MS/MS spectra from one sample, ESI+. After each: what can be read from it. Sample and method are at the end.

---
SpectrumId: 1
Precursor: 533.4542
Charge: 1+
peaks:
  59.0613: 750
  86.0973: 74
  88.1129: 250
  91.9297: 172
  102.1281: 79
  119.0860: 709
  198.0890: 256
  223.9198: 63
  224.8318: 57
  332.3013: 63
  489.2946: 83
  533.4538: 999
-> The ion is C32H62NaO4+. Another ion of the same compound would help confirm this. Eluted at 204 s.

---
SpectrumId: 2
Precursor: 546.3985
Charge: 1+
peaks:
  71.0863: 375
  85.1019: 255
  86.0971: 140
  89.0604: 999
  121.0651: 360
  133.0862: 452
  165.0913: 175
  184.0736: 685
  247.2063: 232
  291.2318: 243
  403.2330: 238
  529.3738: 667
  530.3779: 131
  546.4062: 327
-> Neutral losses: NH3 to 529.3738. Small ions: 89.0604 C4H9O2+, 86.0971 C5H12N+, 85.1019 C6H13+, 71.0863 C5H11+. Eluted at 204 s.

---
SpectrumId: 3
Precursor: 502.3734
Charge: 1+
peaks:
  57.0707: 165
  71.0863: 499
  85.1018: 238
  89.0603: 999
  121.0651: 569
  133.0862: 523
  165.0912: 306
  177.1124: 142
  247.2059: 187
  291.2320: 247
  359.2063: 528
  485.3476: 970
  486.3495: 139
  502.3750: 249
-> [M+NH4]+ of C27H48O7; a weak lead is CCCCCCCCCc1ccc(OCCOCCOCCOCCOCCOCCO)cc1 or something close to it. Eluted at 204 s.
Structure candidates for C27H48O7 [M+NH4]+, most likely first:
CCCCCCC(C)(C)c1ccc(OCCOCCOCCOCCOCCOCCO)cc1: 21%
CCCCCCCCCc1ccc(OCCOCCOCCOCCOCCOCCO)cc1: 14%
other: 65%
Peak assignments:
57.0707 C4H9+
71.0863 C5H11+
85.1018 C6H13+
121.0651 C8H9O+
165.0912 C10H13O2+
247.2059 C17H27O+
359.2063 C18H31O7+
485.3476 C27H49O7+
502.3750 precursor

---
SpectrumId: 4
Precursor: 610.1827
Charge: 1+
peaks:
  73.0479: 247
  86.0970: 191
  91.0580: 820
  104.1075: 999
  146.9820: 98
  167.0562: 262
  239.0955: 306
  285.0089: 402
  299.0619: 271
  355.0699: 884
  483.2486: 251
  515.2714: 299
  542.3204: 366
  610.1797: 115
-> Reads as siloxane background ion. A better scan would help confirm this. Eluted at 205 s.

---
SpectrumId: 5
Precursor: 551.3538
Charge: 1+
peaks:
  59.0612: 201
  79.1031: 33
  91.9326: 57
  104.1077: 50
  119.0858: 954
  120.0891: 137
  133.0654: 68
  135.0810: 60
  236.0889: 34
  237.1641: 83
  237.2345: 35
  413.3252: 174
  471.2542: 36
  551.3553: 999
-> Tentatively CCCCCCCCCc1ccc(OCCOCCOCCOCCOCCOCCOCCO)cc1 (C29H52O8, [M+Na]+). Another ion of the same compound would help confirm this. Eluted at 205 s.
Peak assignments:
119.0858 C9H11+
133.0654 C9H9O+
135.0810 C9H11O+
551.3553 precursor

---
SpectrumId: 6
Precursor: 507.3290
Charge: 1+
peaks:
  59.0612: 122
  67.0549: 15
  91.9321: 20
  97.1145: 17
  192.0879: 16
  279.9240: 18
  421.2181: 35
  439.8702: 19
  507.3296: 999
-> The ion is C27H48NaO7+. Another ion of the same compound would help confirm this. Eluted at 206 s.

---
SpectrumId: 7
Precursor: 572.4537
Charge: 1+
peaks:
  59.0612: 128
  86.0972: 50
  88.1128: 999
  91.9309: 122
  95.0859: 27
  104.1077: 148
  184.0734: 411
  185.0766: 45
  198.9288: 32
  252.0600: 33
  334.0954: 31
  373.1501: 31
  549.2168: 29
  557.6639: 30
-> Small ions: 104.1077 C5H14NO+, 88.1128 C5H14N+, 86.0972 C5H12N+, 59.0612 C2H7N2+. Eluted at 206 s.

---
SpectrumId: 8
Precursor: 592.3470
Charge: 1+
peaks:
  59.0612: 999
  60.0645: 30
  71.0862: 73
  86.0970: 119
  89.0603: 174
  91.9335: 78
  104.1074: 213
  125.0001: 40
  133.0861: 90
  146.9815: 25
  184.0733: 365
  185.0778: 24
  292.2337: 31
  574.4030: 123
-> Small ions: 104.1074 C5H14NO+, 89.0603 C4H9O2+, 86.0970 C5H12N+, 71.0862 C5H11+, 59.0612 C2H7N2+. Eluted at 208 s.

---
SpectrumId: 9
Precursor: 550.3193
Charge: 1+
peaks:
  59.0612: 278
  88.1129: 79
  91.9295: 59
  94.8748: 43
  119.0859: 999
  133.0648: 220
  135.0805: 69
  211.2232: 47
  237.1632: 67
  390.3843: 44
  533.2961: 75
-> Small ions: 119.0859 C9H11+, 88.1129 C5H14N+, 59.0612 C2H7N2+. Ranked ion formulas (unconfirmed): C34H40N5O2+ (score 0.08, explains 78%). Eluted at 208 s.

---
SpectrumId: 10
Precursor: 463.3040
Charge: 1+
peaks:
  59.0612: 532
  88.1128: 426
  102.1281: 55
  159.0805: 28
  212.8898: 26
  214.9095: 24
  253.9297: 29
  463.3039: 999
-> The ion is C25H44NaO6+. Another ion of the same compound would help confirm this. Eluted at 208 s.

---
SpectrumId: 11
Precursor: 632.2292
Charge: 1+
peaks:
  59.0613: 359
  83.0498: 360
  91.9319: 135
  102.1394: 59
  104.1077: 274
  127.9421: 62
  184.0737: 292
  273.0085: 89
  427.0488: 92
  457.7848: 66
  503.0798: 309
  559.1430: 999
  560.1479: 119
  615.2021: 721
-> Neutral losses: NH3 to 615.2021. Small ions: 104.1077 C5H14NO+, 59.0613 C2H7N2+. Ranked ion formulas (unconfirmed): C26H38N3O15+ (score 0.34, explains 84%). Eluted at 209 s.

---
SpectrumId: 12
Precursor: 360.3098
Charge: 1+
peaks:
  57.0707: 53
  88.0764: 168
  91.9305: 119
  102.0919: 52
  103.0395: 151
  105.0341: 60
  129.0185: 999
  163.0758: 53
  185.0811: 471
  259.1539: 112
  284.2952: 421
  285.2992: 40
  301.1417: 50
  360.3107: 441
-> Tentative composition C20H42NO4+. Eluted at 209 s.

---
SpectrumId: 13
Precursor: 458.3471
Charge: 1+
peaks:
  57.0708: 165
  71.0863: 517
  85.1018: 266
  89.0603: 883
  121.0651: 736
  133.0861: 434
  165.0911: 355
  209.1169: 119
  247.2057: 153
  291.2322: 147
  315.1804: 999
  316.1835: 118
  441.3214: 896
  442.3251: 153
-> [M+NH4]+ of C25H44O6; a weak lead is CCCCCCC(C)(C)c1ccc(OCCOCCOCCOCCOCCO)cc1 or something close to it. Class: Benzene and substituted derivatives. Eluted at 210 s.
Structure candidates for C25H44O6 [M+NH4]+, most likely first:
CCCCCCC(C)(C)c1ccc(OCCOCCOCCOCCOCCO)cc1: 40%
CCCCCCCCCc1ccc(OCCOCCOCCOCCOCCO)cc1: 12%
CCC(C)CCC(CC)c1ccc(OCCOCCOCCOCCOCCO)cc1: 3%
other: 45%
Peak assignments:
57.0708 C4H9+
71.0863 C5H11+
85.1018 C6H13+
121.0651 C8H9O+
165.0911 C10H13O2+
209.1169 C12H17O3+
247.2057 C17H27O+
315.1804 C16H27O6+
441.3214 C25H45O6+

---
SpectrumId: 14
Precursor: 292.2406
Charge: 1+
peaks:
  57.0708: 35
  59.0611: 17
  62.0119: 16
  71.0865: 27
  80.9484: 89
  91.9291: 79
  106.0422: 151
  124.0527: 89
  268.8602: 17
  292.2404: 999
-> Tentative composition C16H35ClNO+. Eluted at 212 s.
Structure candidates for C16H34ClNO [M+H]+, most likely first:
CCCCCCCCCCCCN(CCO)CCCl (in silico): 17%
other: 83%
Peak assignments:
57.0708 C4H9+
71.0865 C5H11+
106.0422 C4H9ClN+
124.0527 C4H11ClNO+
292.2404 precursor

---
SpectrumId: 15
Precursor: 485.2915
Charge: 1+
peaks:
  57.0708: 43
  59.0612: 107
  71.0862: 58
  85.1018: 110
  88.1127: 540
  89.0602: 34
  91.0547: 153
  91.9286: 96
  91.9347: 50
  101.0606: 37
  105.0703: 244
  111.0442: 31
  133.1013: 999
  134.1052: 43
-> Tentative composition C29H41O6+. Another ion of the same compound would help confirm this. Eluted at 212 s.
Peak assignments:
57.0708 C4H9+
71.0862 C5H11+
85.1018 C6H13+
91.0547 C7H7+
105.0703 C8H9+
133.1013 C10H13+

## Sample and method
Species: Homo sapiens
Mass spectrometer: Q-Exactive
Preparation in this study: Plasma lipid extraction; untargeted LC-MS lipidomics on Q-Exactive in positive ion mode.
Method: positive mode LC-MS, Q-Exactive
Material: plasma
Clinical group: early-stage lung cancer
Dataset: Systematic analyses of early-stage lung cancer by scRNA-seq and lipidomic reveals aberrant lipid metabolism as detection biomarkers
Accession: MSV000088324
